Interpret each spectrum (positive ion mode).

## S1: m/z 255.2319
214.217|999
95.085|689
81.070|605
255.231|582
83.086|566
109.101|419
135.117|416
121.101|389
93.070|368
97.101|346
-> Composition C16H31O2+; not identified further. Confidence 1.00. Eluted at 11.8 min.

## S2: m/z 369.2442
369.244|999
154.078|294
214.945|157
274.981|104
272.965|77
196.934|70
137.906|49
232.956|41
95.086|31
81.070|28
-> Small ions: 95.086 C7H11+, 81.070 C6H9+. Eluted at 11.8 min.

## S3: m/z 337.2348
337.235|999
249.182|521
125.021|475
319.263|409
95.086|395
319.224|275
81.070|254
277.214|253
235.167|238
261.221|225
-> Losses from the precursor: H2O to 319.224, C2H4O2 to 277.214. Small ions: 95.086 C7H11+, 81.070 C6H9+. Eluted at 11.9 min.

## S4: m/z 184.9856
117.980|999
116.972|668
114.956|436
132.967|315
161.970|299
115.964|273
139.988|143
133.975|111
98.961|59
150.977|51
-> Reads as inorganic or metal-containing ion. Confidence 0.80. Eluted at 11.9 min.

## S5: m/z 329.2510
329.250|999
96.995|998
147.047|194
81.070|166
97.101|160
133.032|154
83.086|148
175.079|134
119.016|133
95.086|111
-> Best ion formula, uncertain: C22H33O2+. This scan alone may not settle the call. Some main peaks are unassigned, so the spectrum may be mixed. Eluted at 11.9 min.

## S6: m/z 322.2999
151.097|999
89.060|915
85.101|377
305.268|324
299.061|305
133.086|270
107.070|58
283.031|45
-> Small ions: 107.070 C4H11O3+, 89.060 C4H9O2+, 85.101 C6H13+. Eluted at 11.9 min.

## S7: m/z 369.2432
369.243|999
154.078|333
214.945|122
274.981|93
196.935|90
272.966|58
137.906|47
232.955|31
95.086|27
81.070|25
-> Best ion formula, uncertain: C22H34NaO3+. This ion alone may not settle the call. Eluted at 12.0 min.

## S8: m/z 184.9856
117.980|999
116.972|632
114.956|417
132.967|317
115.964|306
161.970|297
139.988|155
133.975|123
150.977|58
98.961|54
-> Reads as inorganic or metal-containing ion. Confidence 0.80. Eluted at 12.0 min.

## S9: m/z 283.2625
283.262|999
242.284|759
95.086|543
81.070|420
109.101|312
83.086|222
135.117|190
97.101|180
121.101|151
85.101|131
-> Composition C18H35O2+; not identified further. Confidence 1.00. Eluted at 12.0 min.

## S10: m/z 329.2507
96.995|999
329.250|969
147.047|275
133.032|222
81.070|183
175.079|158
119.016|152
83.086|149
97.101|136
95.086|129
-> Best ion formula, uncertain: C22H33O2+. This scan alone may not settle the call. Some main peaks are unassigned, so the spectrum may be mixed. Eluted at 12.0 min.

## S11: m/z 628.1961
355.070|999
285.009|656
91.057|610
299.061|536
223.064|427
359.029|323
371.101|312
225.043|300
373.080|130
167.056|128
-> Reads as siloxane background ion. Confidence 0.95. Eluted at 12.0 min.

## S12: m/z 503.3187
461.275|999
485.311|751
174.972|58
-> Losses from the precursor: H2O to 485.311, C3H6 to 461.275. Eluted at 12.0 min.

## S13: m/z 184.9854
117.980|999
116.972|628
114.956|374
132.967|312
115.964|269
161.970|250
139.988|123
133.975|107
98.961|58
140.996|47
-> Reads as inorganic or metal-containing ion. Confidence 0.80. Eluted at 12.1 min.

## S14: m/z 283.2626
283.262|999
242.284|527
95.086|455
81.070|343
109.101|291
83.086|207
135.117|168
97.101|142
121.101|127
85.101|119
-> Peaks explained: 95.086 C7H11+, 81.070 C6H9+. Composition C18H35O2+; not identified further. Confidence 1.00. Eluted at 12.1 min.

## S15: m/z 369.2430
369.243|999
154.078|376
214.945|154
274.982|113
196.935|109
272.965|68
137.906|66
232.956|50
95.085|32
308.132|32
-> Best ion formula, uncertain: C22H34NaO3+. This ion alone may not settle the call. Eluted at 12.1 min.

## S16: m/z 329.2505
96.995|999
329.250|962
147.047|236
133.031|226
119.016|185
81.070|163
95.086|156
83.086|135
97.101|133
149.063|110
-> Best ion formula, uncertain: C22H33O2+. This scan alone may not settle the call. Some main peaks are unassigned, so the spectrum may be mixed. Eluted at 12.1 min.

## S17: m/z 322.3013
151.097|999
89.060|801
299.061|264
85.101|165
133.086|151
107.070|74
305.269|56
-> Small ions: 107.070 C4H11O3+, 89.060 C4H9O2+, 85.101 C6H13+. Eluted at 12.1 min.

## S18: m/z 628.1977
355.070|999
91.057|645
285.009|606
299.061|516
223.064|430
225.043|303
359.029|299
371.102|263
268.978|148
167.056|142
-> Reads as siloxane background ion. Confidence 0.95. Eluted at 12.2 min.

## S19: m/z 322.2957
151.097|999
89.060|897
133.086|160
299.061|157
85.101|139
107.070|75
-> Tentatively 2-[2-(2-undecoxyethoxy)ethoxy]ethanol, CCCCCCCCCCCOCCOCCOCCO or a related isomer (C17H36O4, [M+NH4]+). Likely class: Organooxygen compounds. Confidence 0.69. Eluted at 12.2 min.
Structure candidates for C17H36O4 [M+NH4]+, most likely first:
69% 2-[2-(2-undecoxyethoxy)ethoxy]ethanol, CCCCCCCCCCCOCCOCCOCCO
7% 2-[2-[2-(9-methyldecoxy)ethoxy]ethoxy]ethanol, CC(C)CCCCCCCCOCCOCCOCCO
24% other

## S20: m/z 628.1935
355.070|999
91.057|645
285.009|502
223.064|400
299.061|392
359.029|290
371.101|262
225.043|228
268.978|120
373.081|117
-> Reads as siloxane background ion. Confidence 0.95. Eluted at 12.2 min.

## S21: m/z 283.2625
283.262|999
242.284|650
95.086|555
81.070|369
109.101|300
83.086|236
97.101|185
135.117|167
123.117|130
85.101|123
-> Composition C18H35O2+; not identified further. Confidence 1.00. Eluted at 12.2 min.

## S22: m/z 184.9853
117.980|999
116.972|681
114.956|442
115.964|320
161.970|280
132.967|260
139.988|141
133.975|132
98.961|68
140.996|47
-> Reads as inorganic or metal-containing ion. Confidence 0.80. Eluted at 12.2 min.

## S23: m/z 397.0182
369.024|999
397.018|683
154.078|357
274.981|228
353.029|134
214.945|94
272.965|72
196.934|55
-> Losses from the precursor: CO to 369.024, CO2 to 353.029. Eluted at 12.2 min.

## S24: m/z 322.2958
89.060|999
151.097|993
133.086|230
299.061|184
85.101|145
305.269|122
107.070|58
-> Losses from the precursor: NH3 to 305.269. Tentatively 2-[2-(2-undecoxyethoxy)ethoxy]ethanol, CCCCCCCCCCCOCCOCCOCCO or a related isomer (C17H36O4, [M+NH4]+). Likely class: Organooxygen compounds. Confidence 0.69. Eluted at 12.3 min.
Structure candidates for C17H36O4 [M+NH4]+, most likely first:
69% 2-[2-(2-undecoxyethoxy)ethoxy]ethanol, CCCCCCCCCCCOCCOCCOCCO
7% 2-[2-[2-(9-methyldecoxy)ethoxy]ethoxy]ethanol, CC(C)CCCCCCCCOCCOCCOCCO
24% other

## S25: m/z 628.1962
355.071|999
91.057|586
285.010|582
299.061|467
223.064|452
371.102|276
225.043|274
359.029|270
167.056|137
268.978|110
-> Reads as siloxane background ion. Confidence 0.95. Eluted at 12.3 min.

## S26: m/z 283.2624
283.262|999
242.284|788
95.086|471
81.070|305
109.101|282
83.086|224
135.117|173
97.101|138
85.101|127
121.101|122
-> Assigned ions: 109.101 C8H13+, 95.086 C7H11+, 83.086 C6H11+, 81.070 C6H9+. Composition C18H35O2+; not identified further. Confidence 1.00. Eluted at 12.3 min.

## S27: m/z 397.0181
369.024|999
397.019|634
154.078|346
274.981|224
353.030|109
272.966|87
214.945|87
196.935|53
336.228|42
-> Losses from the precursor: CO to 369.024, CO2 to 353.030. Eluted at 12.3 min.

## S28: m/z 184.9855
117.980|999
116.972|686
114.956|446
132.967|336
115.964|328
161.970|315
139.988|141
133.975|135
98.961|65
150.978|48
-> Reads as inorganic or metal-containing ion. Confidence 0.80. Eluted at 12.4 min.

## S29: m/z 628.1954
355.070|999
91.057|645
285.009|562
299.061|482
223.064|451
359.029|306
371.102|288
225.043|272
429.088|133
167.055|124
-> Reads as siloxane background ion. Confidence 0.95. Eluted at 12.4 min.

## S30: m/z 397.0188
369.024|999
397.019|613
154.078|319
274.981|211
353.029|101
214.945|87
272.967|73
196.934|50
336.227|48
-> Losses from the precursor: CO to 369.024, CO2 to 353.029. Eluted at 12.4 min.

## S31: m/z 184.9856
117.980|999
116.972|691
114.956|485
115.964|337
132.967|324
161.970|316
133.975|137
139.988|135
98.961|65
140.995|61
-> Reads as inorganic or metal-containing ion. Confidence 0.80. Eluted at 12.5 min.

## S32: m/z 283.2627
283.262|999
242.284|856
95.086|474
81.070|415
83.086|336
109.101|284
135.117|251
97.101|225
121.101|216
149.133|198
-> Composition C18H35O2+; not identified further. Confidence 1.00. Eluted at 12.5 min.

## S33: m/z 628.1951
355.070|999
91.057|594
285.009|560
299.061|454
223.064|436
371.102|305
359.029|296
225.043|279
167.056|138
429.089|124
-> Reads as siloxane background ion. Confidence 0.95. Eluted at 12.5 min.

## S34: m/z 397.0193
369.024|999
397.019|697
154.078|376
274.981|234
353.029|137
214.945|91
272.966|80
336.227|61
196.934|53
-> Losses from the precursor: CO to 369.024, CO2 to 353.029. Eluted at 12.5 min.

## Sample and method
Sample metadata: a blank or control run
